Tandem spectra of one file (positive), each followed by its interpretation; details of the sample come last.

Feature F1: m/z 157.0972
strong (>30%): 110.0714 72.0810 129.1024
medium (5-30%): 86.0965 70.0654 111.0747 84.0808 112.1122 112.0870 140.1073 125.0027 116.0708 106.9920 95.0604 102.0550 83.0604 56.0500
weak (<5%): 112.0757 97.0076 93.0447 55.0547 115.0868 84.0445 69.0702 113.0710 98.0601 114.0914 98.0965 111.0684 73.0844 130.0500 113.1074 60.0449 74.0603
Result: Mass differences fit CO to 129.1024. The ion is C7H13N2O2+. Class: Carboxylic acids and derivatives. Confidence 0.93. Retention 0.3 min.

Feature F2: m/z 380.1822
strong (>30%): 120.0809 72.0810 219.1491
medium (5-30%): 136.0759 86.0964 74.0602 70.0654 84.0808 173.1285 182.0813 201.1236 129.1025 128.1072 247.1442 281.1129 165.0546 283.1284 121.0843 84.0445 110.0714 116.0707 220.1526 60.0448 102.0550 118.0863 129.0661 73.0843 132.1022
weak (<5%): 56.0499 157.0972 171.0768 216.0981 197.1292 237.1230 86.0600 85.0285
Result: [M+H]+ of C18H25N3O6; probably Val-Phe-Asp, CC(C)C(N)C(=O)NC(Cc1ccccc1)C(=O)NC(CC(=O)O)C(=O)O or a near isomer. Class: Polypeptides. Confidence 0.70. Retention 1.3 min.
Chance of each structure for C18H25N3O6 [M+H]+: Val-Phe-Asp, CC(C)C(N)C(=O)NC(Cc1ccccc1)C(=O)NC(CC(=O)O)C(=O)O: 0.70; something else: 0.30

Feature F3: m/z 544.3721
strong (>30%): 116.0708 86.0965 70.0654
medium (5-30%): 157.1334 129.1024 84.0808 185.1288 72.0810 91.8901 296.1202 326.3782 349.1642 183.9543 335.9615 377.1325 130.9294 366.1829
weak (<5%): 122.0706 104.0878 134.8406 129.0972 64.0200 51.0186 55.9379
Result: By mass alone: 157.1334 C8H17N2O+, 129.1024 C6H13N2O+, 116.0708 C5H10NO2+, 86.0965 C5H12N+, 70.0654 C4H8N+. Possible markers: 86.0965 (leucine or isoleucine immonium), 70.0654 (proline immonium). Retention 1.7 min.

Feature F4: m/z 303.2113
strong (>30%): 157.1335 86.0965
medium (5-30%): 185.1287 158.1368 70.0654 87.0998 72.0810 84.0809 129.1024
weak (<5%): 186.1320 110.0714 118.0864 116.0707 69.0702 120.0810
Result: By mass alone: 157.1335 C8H17N2O+, 86.0965 C5H12N+, 84.0809 C5H10N+, 72.0810 C4H10N+, 70.0654 C4H8N+. Possible markers: 86.0965 (leucine or isoleucine immonium). Retention 2.0 min.

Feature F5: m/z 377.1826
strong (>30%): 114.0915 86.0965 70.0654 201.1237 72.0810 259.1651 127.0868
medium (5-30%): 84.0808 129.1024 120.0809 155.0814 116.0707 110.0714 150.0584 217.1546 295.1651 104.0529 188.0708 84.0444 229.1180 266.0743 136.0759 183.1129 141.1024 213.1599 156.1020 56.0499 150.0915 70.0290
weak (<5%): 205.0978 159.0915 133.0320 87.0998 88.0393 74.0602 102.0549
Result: Ion formula probably C18H25N4O5+. This spectrum alone may not be enough to confirm it. Confidence 0.52. Retention 2.2 min.
Chance of each structure for C18H24N4O5 [M+H]+: Asn-Pro-Phe, NC(=O)CC(N)C(=O)N1CCCC1C(=O)NC(Cc1ccccc1)C(=O)O: 0.30; something else: 0.70

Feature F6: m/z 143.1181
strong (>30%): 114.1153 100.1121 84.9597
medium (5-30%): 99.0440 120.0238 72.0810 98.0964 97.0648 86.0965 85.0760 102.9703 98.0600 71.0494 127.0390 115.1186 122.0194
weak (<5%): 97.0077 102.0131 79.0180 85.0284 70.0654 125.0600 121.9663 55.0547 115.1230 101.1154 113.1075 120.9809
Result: Mass differences fit HNCO to 100.1121, CH3NO to 98.0964. Ion formula probably C7H15N2O+. Possibly formed in the source. Confidence 0.86. Retention 2.5 min.

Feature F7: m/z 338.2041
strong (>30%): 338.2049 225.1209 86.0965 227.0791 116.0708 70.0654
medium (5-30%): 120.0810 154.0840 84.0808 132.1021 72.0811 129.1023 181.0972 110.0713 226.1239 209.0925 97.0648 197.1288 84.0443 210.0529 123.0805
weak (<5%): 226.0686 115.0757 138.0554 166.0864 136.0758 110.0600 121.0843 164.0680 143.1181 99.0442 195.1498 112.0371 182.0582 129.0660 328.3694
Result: C15H29N3NaO4+; most likely C15H29N3O4 as [M+Na]+. No structure assigned. Confidence 0.82. Retention 2.6 min.

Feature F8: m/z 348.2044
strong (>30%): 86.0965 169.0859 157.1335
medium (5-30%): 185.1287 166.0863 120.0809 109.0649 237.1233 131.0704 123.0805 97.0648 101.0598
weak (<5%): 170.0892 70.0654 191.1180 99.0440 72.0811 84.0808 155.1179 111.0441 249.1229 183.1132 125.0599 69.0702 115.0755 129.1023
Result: By mass alone: 157.1335 C8H17N2O+, 131.0704 C6H11O3+, 120.0809 C8H10N+, 109.0649 C7H9O+, 86.0965 C5H12N+. Possible markers: 120.0809 (phenylalanine immonium), 86.0965 (leucine or isoleucine immonium). Candidate ion formulas, none certain: C16H31ClN3O3+ (score 0.12, explains 97%). Retention 2.7 min.

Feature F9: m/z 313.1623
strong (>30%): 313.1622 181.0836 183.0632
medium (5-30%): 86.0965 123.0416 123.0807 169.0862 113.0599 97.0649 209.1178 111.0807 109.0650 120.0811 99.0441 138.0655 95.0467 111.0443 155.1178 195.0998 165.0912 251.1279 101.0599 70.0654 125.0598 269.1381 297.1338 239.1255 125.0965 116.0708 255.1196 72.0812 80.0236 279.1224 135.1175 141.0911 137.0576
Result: By mass alone: 123.0807 C8H11O+, 113.0599 C6H9O2+, 111.0807 C7H11O+, 97.0649 C6H9O+, 86.0965 C5H12N+. Possible markers: 86.0965 (leucine or isoleucine immonium). Retention 2.9 min.

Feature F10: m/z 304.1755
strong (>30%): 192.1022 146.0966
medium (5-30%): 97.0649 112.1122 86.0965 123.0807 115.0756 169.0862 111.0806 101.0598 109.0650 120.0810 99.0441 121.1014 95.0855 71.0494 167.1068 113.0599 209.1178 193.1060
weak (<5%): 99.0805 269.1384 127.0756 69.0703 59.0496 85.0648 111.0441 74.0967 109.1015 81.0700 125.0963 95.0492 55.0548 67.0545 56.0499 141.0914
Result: Ion formula probably C14H26NO6+. Confidence 0.82. Retention 3.0 min.

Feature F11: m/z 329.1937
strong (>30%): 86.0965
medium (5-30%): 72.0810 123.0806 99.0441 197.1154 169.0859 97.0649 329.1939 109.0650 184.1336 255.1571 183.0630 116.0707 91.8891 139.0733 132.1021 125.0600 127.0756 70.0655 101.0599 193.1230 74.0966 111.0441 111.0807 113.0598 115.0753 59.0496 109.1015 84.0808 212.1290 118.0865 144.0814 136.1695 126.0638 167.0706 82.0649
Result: By mass alone: 123.0806 C8H11O+, 99.0441 C5H7O2+, 97.0649 C6H9O+, 86.0965 C5H12N+, 72.0810 C4H10N+. Possible markers: 86.0965 (leucine or isoleucine immonium). Retention 3.1 min.

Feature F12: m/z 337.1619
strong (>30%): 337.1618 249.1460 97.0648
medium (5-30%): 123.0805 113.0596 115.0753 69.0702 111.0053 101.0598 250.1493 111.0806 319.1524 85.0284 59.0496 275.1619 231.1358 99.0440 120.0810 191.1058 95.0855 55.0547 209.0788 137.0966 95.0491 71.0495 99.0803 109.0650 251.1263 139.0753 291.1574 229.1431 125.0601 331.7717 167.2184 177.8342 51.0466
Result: Mass differences fit H2O to 319.1524, CH2O2 to 291.1574. By mass alone: 123.0805 C8H11O+, 115.0753 C6H11O2+, 113.0596 C6H9O2+, 97.0648 C6H9O+, 69.0702 C5H9+. Retention 3.3 min.

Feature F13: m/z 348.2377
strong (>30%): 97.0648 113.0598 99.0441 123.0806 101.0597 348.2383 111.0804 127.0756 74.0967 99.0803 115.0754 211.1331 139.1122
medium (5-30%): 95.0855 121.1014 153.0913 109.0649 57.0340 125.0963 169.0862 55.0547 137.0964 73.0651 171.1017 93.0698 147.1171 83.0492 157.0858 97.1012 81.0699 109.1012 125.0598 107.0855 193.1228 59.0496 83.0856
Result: By mass alone: 123.0806 C8H11O+, 113.0598 C6H9O2+, 101.0597 C5H9O2+, 99.0441 C5H7O2+, 97.0648 C6H9O+. Candidate ion formulas, none certain: C17H34NO6+ (score 0.84, explains 95%). Retention 3.3 min.

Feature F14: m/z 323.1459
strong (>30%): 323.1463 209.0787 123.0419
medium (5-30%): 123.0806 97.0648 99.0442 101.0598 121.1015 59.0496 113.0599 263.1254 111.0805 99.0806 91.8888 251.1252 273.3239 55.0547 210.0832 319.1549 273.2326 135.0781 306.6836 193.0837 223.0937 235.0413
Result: Mass differences fit C2H4O2 to 263.1254. Ion formula probably C15H24NaO6+. Confidence 0.65. Retention 3.4 min.

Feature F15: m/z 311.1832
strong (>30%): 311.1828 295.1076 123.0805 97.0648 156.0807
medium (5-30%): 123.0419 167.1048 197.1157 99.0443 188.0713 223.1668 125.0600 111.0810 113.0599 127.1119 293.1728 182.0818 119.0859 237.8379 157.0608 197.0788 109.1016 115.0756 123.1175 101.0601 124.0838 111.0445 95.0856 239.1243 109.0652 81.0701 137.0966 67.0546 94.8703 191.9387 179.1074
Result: Mass differences fit H2O to 293.1728. By mass alone: 156.0807 C11H10N+, 113.0599 C6H9O2+, 111.0810 C7H11O+, 99.0443 C5H7O2+, 97.0648 C6H9O+. Retention 3.4 min.

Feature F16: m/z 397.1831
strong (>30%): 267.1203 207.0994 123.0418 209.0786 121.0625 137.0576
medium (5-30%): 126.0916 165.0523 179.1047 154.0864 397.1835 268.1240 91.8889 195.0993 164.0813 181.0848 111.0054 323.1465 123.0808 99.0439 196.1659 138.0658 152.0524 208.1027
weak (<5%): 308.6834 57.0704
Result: C18H30NaO8+; most likely C18H30O8 as [M+Na]+. No structure assigned. Confidence 0.89. Retention 3.6 min.

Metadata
Sample origin: Bacteroides thetatiotaomicron
MS platform: Q Exactive
Preparation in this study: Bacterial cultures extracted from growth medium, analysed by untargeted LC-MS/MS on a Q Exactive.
Time: 72 h
Strain: G000011065 | Bacteroides thetaiotaomicron ATCC 29741
Material: bacterial culture
Treatment: bile acids added
Data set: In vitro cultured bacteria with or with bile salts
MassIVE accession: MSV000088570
